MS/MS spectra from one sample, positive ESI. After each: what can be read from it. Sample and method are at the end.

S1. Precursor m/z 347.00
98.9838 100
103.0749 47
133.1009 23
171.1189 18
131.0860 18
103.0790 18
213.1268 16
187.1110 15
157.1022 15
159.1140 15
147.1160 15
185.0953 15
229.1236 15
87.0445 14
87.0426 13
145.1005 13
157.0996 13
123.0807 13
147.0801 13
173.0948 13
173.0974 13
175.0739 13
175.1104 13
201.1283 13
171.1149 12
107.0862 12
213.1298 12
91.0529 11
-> Small ions: 131.0860 C10H11+, 123.0807 C8H11O+, 87.0445 C4H7O2+. Eluted at 646 s.

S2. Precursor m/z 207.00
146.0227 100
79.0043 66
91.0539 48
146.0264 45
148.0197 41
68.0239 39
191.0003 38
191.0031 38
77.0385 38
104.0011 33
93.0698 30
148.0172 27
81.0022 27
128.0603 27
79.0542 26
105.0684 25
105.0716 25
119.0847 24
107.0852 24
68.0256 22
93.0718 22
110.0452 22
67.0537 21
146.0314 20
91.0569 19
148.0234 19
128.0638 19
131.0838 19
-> Unassigned. Eluted at 643 s.

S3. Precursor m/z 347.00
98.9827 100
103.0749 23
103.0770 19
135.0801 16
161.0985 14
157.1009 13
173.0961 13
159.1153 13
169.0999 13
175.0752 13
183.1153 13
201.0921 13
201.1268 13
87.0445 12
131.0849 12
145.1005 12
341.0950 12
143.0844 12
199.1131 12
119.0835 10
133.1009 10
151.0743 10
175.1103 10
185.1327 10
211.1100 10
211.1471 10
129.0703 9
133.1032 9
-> Small ions: 129.0703 C10H9+, 87.0445 C4H7O2+. Eluted at 644 s.

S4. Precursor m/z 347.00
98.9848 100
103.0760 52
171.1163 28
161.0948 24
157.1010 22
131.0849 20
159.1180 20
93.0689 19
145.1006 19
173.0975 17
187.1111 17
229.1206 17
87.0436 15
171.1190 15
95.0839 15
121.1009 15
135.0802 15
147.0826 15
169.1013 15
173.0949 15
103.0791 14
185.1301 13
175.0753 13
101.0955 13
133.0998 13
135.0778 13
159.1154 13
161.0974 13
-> Small ions: 121.1009 C9H13+. Eluted at 644 s.

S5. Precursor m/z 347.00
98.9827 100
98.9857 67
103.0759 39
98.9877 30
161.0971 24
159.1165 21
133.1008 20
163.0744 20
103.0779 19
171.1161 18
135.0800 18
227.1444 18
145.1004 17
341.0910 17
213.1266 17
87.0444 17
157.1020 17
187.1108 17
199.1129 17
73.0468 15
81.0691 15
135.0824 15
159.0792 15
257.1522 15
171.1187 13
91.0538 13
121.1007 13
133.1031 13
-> Small ions: 103.0759 C5H11O2+, 87.0444 C4H7O2+. Eluted at 644 s.

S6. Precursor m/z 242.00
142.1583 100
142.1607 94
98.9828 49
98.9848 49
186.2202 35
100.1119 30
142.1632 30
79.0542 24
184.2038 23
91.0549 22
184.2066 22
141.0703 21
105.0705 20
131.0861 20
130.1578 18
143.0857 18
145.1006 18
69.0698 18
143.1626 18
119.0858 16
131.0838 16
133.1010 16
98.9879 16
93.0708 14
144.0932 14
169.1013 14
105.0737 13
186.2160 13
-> Unknown. Eluted at 644 s.

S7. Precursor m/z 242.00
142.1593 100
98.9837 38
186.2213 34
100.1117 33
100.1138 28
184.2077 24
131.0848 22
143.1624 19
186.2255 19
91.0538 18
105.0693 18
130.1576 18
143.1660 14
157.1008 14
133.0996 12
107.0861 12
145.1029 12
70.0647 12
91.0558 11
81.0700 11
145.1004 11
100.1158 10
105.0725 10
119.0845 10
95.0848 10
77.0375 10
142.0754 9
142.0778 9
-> No annotation. Eluted at 644 s.

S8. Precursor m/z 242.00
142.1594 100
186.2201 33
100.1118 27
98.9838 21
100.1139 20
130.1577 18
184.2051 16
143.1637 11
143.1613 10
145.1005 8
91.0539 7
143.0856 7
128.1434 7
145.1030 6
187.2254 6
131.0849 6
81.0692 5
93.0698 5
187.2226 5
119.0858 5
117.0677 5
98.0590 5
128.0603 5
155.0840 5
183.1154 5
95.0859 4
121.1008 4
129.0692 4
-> Unassigned. Eluted at 645 s.

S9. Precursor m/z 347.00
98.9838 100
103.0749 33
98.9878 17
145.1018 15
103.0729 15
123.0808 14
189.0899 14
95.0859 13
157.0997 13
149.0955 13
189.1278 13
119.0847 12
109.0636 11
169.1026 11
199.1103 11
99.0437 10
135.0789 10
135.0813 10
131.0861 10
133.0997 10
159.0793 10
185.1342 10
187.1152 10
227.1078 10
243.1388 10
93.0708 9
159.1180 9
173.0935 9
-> Small ions: 123.0808 C8H11O+, 99.0437 C5H7O2+, 95.0859 C7H11+. Eluted at 645 s.

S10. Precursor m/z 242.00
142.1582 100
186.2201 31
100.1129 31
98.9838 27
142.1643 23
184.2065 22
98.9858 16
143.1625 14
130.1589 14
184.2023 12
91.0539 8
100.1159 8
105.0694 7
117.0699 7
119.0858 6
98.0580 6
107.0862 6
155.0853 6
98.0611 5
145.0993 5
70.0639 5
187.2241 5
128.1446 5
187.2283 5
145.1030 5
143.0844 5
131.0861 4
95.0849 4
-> Unassigned. Eluted at 646 s.

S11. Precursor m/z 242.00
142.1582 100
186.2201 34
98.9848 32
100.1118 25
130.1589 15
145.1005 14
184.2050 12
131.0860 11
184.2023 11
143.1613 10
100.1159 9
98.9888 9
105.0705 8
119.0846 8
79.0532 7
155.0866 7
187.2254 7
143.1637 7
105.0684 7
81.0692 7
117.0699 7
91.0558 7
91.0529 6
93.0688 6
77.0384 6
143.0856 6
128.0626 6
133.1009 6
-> Not annotated. Eluted at 644 s.

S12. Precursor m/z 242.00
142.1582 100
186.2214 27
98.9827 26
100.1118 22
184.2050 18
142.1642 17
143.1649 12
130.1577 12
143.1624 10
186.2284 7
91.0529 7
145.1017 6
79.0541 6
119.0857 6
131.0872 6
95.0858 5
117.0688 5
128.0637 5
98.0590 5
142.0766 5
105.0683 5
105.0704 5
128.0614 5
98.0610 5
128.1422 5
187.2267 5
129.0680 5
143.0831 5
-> Unassigned. Eluted at 645 s.

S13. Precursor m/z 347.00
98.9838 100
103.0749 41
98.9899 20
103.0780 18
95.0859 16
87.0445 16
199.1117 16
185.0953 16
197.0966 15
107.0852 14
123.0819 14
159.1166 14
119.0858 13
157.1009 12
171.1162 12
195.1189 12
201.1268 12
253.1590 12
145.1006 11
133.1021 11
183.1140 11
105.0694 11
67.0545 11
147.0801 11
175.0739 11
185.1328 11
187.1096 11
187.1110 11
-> Small ions: 107.0852 C8H11+, 95.0859 C7H11+, 87.0445 C4H7O2+. Eluted at 643 s.

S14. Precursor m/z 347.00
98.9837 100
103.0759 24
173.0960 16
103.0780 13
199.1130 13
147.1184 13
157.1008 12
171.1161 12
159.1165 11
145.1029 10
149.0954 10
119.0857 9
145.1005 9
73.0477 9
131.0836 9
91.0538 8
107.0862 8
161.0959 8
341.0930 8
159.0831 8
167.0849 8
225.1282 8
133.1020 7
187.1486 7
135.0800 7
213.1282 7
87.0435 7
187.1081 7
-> Small ions: 119.0857 C9H11+, 103.0759 C5H11O2+, 91.0538 C7H7+. Eluted at 645 s.

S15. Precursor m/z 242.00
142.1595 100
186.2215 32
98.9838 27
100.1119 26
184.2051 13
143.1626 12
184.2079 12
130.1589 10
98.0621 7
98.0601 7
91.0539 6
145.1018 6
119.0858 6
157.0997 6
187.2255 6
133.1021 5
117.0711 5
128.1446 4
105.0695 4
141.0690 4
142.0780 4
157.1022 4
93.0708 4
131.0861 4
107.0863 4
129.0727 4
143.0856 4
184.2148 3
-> Not annotated. Eluted at 645 s.

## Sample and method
Species named by the depositors: Water
Study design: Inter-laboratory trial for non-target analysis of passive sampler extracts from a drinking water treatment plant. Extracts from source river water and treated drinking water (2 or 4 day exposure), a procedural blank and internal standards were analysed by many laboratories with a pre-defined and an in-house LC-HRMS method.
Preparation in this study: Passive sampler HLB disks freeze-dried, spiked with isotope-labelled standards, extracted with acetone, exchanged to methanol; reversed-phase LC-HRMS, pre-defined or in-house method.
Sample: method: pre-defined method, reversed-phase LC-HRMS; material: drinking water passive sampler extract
Tags: Network
Accession: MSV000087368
